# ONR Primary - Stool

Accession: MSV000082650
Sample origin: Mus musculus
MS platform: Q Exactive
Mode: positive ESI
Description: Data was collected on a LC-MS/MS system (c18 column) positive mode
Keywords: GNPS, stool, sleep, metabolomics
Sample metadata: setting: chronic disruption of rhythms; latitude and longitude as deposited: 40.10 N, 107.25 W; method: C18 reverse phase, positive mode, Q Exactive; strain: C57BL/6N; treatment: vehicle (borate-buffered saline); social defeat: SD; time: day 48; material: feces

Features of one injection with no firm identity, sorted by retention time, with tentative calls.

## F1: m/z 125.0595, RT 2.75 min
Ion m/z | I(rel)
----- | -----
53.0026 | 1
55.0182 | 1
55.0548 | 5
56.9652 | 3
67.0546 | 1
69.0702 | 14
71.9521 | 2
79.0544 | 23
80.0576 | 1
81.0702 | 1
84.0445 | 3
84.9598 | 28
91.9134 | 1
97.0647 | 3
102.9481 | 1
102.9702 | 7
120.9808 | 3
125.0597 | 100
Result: Ion C7H9O2+, likely [M+H]+ of C7H8O2; structure open. This scan alone may not settle the call. Confidence 0.79.
Structure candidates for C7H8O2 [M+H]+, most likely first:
  Salicyl alcohol, OCc1ccccc1O 6%
  Gastrodigenin, OCc1ccc(O)cc1 4%
  none of these 90%
Peak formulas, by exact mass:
  125.0597 C7H9O2+ (precursor)
  97.0647 C6H9O+ (CO lost)
  79.0544 C6H7+ (CH2O2 lost)
  69.0702 C5H9+ (C2O2 lost)
  55.0548 C4H7+ (C3H2O2 lost)

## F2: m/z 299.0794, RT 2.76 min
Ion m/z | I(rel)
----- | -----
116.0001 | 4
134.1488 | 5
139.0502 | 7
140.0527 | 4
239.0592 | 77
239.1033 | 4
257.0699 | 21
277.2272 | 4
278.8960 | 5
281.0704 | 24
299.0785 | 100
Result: Likely metal adduct ion. Confidence 0.52.

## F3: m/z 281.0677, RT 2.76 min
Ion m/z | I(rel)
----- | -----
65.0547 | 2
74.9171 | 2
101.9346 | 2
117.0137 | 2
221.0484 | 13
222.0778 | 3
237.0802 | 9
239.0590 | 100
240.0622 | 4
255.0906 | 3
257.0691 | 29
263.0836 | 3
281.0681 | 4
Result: Formula candidates: C10H17O7S+ 0.18. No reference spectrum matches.

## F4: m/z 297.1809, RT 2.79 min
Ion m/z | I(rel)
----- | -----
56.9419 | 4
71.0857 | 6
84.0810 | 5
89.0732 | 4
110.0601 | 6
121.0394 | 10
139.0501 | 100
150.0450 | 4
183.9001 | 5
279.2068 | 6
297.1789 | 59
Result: Formula candidates: C15H25N2O4+ 0.70. Top candidate: [M+H]+ of C15H24N2O4. Under C15H25N2O4+: assigned ions: 139.0501 C6H7N2O2+, 121.0394 C6H5N2O+, 110.0601 C6H8NO+, 84.0810 C5H10N+, 71.0857 C5H11+. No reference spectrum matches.

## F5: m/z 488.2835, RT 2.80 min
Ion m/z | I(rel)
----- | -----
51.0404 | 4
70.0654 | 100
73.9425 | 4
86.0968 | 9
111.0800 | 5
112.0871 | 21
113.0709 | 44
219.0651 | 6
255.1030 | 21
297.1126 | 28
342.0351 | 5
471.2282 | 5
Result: Small ions: 113.0709 C5H9N2O+, 112.0871 C5H10N3+, 86.0968 C5H12N+, 70.0654 C4H8N+. Commonly read as 70.0654 (proline immonium), though other structures fit. Formula: undetermined. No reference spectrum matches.

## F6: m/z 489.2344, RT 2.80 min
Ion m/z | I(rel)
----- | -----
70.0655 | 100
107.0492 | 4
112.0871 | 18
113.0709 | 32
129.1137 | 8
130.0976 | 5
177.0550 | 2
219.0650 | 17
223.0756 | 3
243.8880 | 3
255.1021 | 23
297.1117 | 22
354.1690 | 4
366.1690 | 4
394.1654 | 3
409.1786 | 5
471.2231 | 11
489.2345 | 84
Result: Best ion formula, uncertain: C24H33N4O7+. This scan alone may not settle the call. Confidence 0.70.
Peak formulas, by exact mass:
  489.2345 C24H33N4O7+ (precursor)
  471.2231 C24H31N4O6+ (H2O lost)
  297.1117 C18H17O4+ (C6H16N4O3 lost)
  255.1021 C16H15O3+
  219.0650 C12H11O4+
  130.0976 C5H12N3O+
  129.1137 C5H13N4+
  113.0709 C5H9N2O+
  112.0871 C5H10N3+
  107.0492 C7H7O+
  70.0655 C4H8N+

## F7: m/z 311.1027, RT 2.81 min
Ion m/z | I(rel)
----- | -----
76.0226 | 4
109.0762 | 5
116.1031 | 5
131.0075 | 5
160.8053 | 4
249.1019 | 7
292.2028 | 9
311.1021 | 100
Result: Best ion formula, uncertain: C17H15N2O4+. This scan alone may not settle the call.

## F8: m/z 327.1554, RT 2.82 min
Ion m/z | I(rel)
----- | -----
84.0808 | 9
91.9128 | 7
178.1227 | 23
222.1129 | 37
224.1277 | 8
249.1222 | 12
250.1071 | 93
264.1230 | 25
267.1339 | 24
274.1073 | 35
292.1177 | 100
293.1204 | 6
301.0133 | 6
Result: Best ion formula, uncertain: C15H23N2O6+. Confidence 0.52.
Peak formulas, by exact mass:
  292.1177 C15H18NO5+ (H2O + NH3 lost)
  274.1073 C15H16NO4+ (2 H2O + NH3 lost)
  267.1339 C13H19N2O4+ (C2H4O2 lost)
  264.1230 C14H18NO4+ (CH5NO2 lost)
  250.1071 C13H16NO4+ (C2H7NO2 lost)
  224.1277 C12H18NO3+ (C3H5NO3 lost)
  222.1129 C12H16NO3+ (C3H7NO3 lost)
  178.1227 C11H16NO+ (C4H7NO5 lost)
  84.0808 C5H10N+

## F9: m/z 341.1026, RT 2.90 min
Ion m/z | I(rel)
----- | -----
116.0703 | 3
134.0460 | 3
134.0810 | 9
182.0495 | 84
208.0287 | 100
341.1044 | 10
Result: Best ion formula, uncertain: C19H17O6+. This scan alone may not settle the call.

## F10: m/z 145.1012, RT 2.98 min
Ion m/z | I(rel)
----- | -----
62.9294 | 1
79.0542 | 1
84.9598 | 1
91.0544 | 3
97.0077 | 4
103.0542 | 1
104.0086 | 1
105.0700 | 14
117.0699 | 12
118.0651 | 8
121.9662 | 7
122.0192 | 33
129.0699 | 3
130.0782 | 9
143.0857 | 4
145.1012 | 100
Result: Composition C11H13+; not identified further.

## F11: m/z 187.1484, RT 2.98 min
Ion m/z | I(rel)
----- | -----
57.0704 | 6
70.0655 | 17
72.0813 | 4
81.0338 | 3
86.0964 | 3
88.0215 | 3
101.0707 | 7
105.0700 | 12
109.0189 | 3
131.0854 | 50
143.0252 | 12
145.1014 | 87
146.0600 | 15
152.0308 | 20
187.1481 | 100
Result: Mass differences fit C3H6 to 145.1014, C4H8 to 131.0854. Small ions: 145.1014 C11H13+, 131.0854 C10H11+, 105.0700 C8H9+, 57.0704 C4H9+. Formula: undetermined. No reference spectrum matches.

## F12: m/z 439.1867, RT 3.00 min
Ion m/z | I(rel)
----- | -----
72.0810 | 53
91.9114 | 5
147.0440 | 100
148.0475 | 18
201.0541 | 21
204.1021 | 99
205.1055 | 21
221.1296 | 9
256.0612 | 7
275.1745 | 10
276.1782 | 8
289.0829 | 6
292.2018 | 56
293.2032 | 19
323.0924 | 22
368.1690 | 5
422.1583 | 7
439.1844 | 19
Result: Ion C24H27N2O6+, likely [M+H]+ of C24H26N2O6; structure open. This scan alone may not settle the call. Confidence 0.74.
Peak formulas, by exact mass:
  439.1844 C24H27N2O6+ (precursor)
  422.1583 C24H24NO6+ (NH3 lost)
  323.0924 C19H15O5+ (C5H12N2O lost)
  289.0829 C14H13N2O5+ (C10H14O lost)
  275.1745 C16H23N2O2+ (C8H4O4 lost)
  256.0612 C14H10NO4+ (C10H17NO2 lost)
  204.1021 C12H14NO2+
  201.0541 C12H9O3+
  147.0440 C9H7O2+
  72.0810 C4H10N+

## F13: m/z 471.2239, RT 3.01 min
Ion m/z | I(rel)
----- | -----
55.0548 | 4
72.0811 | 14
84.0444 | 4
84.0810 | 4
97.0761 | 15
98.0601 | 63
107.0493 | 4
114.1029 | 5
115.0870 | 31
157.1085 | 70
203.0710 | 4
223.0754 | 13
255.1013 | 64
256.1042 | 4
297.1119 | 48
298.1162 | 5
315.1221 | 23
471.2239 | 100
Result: Best ion formula, uncertain: C24H31N4O6+. Another ion of the same compound would help confirm this. Confidence 0.57.
Peak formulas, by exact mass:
  471.2239 C24H31N4O6+ (precursor)
  315.1221 C18H19O5+ (C6H12N4O lost)
  297.1119 C18H17O4+ (C6H14N4O2 lost)
  255.1013 C16H15O3+
  223.0754 C15H11O2+
  203.0710 C12H11O3+
  157.1085 C6H13N4O+
  115.0870 C5H11N2O+
  114.1029 C5H12N3+
  107.0493 C7H7O+
  98.0601 C5H8NO+
  97.0761 C5H9N2+
  84.0810 C5H10N+
  84.0444 C4H6NO+
  72.0811 C4H10N+
  55.0548 C4H7+

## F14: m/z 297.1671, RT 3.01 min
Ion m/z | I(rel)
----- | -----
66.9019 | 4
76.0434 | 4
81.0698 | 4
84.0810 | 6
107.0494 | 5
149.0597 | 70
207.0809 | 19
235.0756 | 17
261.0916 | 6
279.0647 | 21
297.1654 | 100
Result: Small ions: 84.0810 C5H10N+, 81.0698 C6H9+. Formula: undetermined. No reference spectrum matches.

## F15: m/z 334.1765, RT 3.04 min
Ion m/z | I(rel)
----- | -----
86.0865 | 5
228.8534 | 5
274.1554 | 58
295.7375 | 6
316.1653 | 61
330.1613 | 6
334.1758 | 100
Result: Ion C17H24N3O4+, likely [M+H]+ of C17H23N3O4; structure open. This scan alone may not settle the call. Confidence 0.82.
Peak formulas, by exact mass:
  334.1758 C17H24N3O4+ (precursor)
  316.1653 C17H22N3O3+ (H2O lost)
  274.1554 C15H20N3O2+ (C2H4O2 lost)

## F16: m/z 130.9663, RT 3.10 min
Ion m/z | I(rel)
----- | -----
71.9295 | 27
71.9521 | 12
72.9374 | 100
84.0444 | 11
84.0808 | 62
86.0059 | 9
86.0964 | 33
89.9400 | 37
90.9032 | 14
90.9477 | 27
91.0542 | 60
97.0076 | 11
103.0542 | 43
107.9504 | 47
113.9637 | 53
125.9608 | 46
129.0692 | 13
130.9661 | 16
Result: Likely inorganic or metal-containing ion. Confidence 0.80.

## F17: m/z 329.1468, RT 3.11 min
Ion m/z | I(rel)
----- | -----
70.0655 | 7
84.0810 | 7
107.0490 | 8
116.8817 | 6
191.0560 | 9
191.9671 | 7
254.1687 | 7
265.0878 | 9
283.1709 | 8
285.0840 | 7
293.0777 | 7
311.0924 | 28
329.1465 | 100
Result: Best ion formula, uncertain: C16H22N2NaO4+. This scan alone may not settle the call.

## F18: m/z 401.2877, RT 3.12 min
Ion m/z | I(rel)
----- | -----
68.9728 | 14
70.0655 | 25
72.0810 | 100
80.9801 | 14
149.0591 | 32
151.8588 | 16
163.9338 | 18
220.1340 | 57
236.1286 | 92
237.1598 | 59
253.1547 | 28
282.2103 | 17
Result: Small ions: 72.0810 C4H10N+, 70.0655 C4H8N+. Commonly read as 70.0655 (proline immonium), though other structures fit. Formula: undetermined. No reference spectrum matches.

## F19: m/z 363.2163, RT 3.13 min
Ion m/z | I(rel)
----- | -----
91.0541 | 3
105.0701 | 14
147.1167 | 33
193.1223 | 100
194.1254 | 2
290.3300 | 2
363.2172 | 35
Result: Ion C21H31O5+, likely [M+H]+ of C21H30O5; structure open. Confidence 0.73.
Peak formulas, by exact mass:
  363.2172 C21H31O5+ (precursor)
  193.1223 C12H17O2+ (C9H14O3 lost)
  147.1167 C11H15+
  105.0701 C8H9+

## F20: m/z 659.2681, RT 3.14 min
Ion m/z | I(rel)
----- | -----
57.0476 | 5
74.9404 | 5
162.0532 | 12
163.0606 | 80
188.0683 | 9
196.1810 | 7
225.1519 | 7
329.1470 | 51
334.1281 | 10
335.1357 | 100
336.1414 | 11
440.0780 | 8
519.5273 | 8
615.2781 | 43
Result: Best ion formula, uncertain: C33H40N4NaO9+. Class: Tetrapyrroles and derivatives. Confidence 0.74.
Peak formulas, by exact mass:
  615.2781 C32H40N4NaO7+ (CO2 lost)
  334.1281 C17H20NO6+
  329.1470 C16H22N2NaO4+
  196.1810 C11H22N3+
  188.0683 C9H11NNaO2+
  162.0532 C7H9NNaO2+

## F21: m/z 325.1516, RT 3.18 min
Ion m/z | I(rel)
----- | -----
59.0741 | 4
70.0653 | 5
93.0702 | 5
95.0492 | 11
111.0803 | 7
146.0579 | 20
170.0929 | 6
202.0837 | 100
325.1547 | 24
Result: Composition C17H22N2NaO3+; not identified further. This scan alone may not settle the call. Confidence 0.91.
Peak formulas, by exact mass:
  325.1547 C17H22N2NaO3+ (precursor)
  202.0837 C10H13NNaO2+ (C7H9NO lost)
  146.0579 C7H9NNaO+ (C10H13NO2 lost)
  111.0803 C7H11O+
  95.0492 C6H7O+
  93.0702 C7H9+
  70.0653 C4H8N+

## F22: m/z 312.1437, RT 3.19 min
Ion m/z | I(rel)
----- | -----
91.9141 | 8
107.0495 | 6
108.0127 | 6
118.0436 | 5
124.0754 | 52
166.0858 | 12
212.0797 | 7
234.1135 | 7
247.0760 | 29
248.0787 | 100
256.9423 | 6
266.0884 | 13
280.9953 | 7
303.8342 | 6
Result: Composition C15H22NO6+; not identified further. This scan alone may not settle the call.

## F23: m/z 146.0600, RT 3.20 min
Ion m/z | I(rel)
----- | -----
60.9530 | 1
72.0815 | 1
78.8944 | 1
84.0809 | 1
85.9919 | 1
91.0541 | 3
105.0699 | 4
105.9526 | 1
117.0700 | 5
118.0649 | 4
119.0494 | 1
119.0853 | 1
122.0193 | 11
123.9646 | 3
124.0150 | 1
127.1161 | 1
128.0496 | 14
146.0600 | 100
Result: Composition C9H8NO+; not identified further.

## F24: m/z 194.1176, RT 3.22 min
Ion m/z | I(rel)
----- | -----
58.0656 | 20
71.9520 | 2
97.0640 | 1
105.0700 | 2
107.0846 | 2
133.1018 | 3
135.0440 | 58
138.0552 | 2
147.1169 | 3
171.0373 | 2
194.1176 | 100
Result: Tentatively (4-carboxyphenyl)methyl-trimethylazanium, C[N+](C)(C)Cc1ccc(C(=O)O)cc1 (C11H16NO2, [M]+). Confidence 0.56.
Structure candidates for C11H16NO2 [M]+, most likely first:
  (4-carboxyphenyl)methyl-trimethylazanium, C[N+](C)(C)Cc1ccc(C(=O)O)cc1 56%
  (3-carboxyphenyl)methyl-trimethylazanium, C[N+](C)(C)Cc1cccc(C(=O)O)c1 6%
  none of these 38%
Peak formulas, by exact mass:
  194.1176 C11H16NO2+ (precursor)
  135.0440 C8H7O2+ (C3H9N lost)
  133.1018 C10H13+ (CH3NO2 lost)
  105.0700 C8H9+ (C3H7NO2 lost)
  58.0656 C3H8N+ (C8H8O2 lost)

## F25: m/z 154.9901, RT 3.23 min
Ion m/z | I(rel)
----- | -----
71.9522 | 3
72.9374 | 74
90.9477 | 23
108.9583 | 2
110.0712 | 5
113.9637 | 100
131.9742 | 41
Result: Likely inorganic or metal-containing ion. Confidence 0.80.
